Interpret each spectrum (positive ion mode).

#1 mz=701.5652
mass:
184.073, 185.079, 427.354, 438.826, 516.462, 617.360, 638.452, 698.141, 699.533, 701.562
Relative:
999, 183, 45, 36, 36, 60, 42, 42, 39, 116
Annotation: Likely formula C39H77N2O6P ([M+H]+, ion C39H78N2O6P+). A better scan would help confirm this. RT 273 s.

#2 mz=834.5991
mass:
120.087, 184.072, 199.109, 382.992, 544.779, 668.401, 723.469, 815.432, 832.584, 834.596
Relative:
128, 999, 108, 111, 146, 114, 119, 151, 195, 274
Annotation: Likely formula C48H84NO8P ([M+H]+, ion C48H85NO8P+). RT 275 s.

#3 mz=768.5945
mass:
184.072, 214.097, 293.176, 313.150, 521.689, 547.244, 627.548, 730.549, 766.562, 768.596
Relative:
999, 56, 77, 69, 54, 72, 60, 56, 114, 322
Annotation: Likely formula C44H82NO7P ([M+H]+, ion C44H83NO7P+). A better scan would help confirm this. RT 280 s.

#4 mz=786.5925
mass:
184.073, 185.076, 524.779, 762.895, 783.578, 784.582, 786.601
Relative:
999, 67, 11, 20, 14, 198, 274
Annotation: The ion is C44H85NO8P+. A better scan would help confirm this. RT 280 s.

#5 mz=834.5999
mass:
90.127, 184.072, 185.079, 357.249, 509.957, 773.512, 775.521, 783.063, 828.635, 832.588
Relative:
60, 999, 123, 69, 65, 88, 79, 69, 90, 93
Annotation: Likely the lipid PC 40:6 (C48H84NO8P, [M+H]+). RT 281 s.
Assigned peaks: 775.521 = C45H76O8P+

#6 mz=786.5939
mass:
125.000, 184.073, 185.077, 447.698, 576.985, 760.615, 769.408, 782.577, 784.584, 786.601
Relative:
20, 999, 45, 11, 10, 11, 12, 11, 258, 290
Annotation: The ion is C44H85NO8P+. Class: Glycerophospholipids. A better scan would help confirm this. RT 281 s.

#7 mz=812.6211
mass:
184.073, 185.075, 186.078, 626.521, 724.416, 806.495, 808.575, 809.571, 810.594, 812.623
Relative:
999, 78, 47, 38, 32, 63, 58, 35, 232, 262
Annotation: Likely formula C46H86NO8P ([M+H]+, ion C46H87NO8P+). A better scan would help confirm this. RT 281 s.

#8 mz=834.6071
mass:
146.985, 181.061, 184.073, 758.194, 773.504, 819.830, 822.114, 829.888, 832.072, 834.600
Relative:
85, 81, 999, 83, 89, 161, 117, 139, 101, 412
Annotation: Likely the lipid PC 40:6 (C48H84NO8P, [M+H]+). A better scan would help confirm this. RT 282 s.
Assigned peaks: 146.985 = C4H4O4P+ | 181.061 = C6H14O4P+ | 834.600 = C48H85NO8P+ (precursor)

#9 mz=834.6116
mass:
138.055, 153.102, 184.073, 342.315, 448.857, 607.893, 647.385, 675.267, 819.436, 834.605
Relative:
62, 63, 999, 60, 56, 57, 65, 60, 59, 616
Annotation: Tentative composition C47H90KNO6P+. Another ion of the same compound would help confirm this. RT 283 s.
Assigned peaks: 138.055 = C7H8NO2+ | 342.315 = C24H40N+ | 834.605 = C47H90KNO6P+ (precursor)

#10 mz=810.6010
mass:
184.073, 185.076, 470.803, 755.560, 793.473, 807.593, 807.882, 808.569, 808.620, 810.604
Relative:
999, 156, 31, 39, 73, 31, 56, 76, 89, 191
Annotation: Likely the lipid PC 38:4 (C46H84NO8P, [M+H]+). RT 284 s.

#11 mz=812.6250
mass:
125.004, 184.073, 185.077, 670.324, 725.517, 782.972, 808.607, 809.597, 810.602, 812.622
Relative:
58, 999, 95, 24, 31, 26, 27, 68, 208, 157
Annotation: Likely formula C46H86NO8P ([M+H]+, ion C46H87NO8P+). A better scan would help confirm this. RT 286 s.

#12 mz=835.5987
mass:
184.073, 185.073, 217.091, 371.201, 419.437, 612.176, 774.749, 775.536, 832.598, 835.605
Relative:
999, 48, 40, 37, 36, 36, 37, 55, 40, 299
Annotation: Tentatively the lipid PC 40:6 (C48H84NO8P, [M+H]+). What was isolated is the M+1 isotope of that ion. RT 286 s.

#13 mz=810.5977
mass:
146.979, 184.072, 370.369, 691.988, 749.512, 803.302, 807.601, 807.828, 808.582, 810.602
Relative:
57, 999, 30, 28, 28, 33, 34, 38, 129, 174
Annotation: Likely formula C46H84NO8P ([M+H]+, ion C46H85NO8P+). A better scan would help confirm this. RT 287 s.

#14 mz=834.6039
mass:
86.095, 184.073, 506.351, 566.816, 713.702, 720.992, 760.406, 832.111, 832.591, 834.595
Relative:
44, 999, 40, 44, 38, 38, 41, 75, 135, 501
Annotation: Tentative composition C46H86NNaO8P+. Another ion of the same compound would help confirm this. RT 288 s.
Assigned peaks: 86.095 = C5H12N+ | 834.595 = C46H86NNaO8P+ (precursor)

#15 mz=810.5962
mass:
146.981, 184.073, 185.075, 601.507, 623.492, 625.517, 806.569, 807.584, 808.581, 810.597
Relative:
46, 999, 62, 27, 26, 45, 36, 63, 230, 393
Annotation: Likely the lipid PC 38:4 (C46H84NO8P, [M+H]+). RT 289 s.

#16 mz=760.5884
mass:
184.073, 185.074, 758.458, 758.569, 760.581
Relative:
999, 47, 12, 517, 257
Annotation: Likely the lipid PC 34:1 (C42H82NO8P, [M+H]+). RT 292 s.

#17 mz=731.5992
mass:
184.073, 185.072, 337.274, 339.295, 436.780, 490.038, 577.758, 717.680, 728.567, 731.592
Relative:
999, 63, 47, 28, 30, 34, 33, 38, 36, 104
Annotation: Tentative composition C41H84N2O6P+. RT 293 s.

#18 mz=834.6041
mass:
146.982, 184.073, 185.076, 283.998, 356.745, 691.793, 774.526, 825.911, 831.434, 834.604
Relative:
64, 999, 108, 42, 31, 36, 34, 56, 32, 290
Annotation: Likely formula C48H84NO8P ([M+H]+, ion C48H85NO8P+). A better scan would help confirm this. RT 294 s.

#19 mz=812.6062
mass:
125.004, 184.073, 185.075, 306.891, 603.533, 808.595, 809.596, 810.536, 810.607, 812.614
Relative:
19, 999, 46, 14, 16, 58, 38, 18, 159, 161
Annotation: Likely the lipid PC 38:3 (C46H86NO8P, [M+H]+). A better scan would help confirm this. RT 294 s.

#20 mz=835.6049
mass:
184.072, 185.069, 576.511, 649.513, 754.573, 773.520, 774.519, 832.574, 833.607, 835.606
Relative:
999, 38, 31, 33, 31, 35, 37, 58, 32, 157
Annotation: Likely the lipid PC 40:6 (C48H84NO8P, [M+H]+). What was isolated is the M+1 isotope of that ion. RT 296 s.

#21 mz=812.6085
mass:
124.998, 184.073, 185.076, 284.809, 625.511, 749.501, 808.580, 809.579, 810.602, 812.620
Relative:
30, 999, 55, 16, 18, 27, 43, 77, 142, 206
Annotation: Likely the lipid PC 38:4 (C46H84NO8P, [M+H]+). What was isolated is the M+2 isotope of that ion. RT 296 s.

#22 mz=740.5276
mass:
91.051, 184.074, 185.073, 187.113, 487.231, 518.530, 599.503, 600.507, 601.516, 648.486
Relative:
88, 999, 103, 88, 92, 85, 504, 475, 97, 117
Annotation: Tentative composition C41H75NO8P+. RT 296 s.
Assigned peaks: 187.113 = C13H15O+ | 518.530 = C35H68NO+ | 599.503 = C39H67O4+ | 600.507 = C35H71NO4P+ | 601.516 = C39H69O4+

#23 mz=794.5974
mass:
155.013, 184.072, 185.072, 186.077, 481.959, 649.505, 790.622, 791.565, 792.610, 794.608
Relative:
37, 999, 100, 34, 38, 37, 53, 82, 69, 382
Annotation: Tentatively the lipid PC O-38:5 (C46H84NO7P, [M+H]+). RT 299 s.

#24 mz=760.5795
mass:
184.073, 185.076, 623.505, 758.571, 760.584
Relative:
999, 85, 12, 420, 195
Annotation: Likely the lipid PC 34:1 (C42H82NO8P, [M+H]+). A better scan would help confirm this. RT 301 s.

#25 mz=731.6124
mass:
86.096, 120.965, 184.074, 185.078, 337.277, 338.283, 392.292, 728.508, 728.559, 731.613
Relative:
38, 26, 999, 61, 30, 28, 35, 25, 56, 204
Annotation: The ion is C41H84N2O6P+. Class: Sphingolipids. A better scan would help confirm this. RT 301 s.

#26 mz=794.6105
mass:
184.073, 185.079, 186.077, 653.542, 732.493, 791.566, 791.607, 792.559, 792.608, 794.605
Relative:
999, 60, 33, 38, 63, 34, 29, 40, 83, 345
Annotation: Likely the lipid PC O-38:5 (C46H84NO7P, [M+H]+). RT 303 s.

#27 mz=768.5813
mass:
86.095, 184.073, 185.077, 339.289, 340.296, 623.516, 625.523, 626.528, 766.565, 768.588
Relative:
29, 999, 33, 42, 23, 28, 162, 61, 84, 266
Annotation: Likely the lipid PC O-36:4 (C44H82NO7P, [M+H]+). A better scan would help confirm this. RT 307 s.
Assigned peaks: 339.289 = C21H39O3+ | 768.588 = C44H83NO7P+ (precursor)

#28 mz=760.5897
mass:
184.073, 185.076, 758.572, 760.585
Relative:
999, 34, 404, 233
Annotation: Likely the lipid PC 34:1 (C42H82NO8P, [M+H]+). RT 307 s.

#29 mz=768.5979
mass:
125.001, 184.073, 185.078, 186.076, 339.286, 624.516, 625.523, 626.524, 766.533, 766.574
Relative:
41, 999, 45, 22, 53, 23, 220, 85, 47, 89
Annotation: Likely the lipid PC O-36:4 (C44H82NO7P, [M+H]+). RT 308 s.
Assigned peaks: 339.286 = C21H39O3+

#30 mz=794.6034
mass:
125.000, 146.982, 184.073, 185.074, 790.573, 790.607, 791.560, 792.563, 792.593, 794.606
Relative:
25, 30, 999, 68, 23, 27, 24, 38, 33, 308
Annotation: Likely the lipid PC O-38:5 (C46H84NO7P, [M+H]+). RT 308 s.

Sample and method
Instrument: maXis
Run type: blank
Project: DrugMetabolism
MassIVE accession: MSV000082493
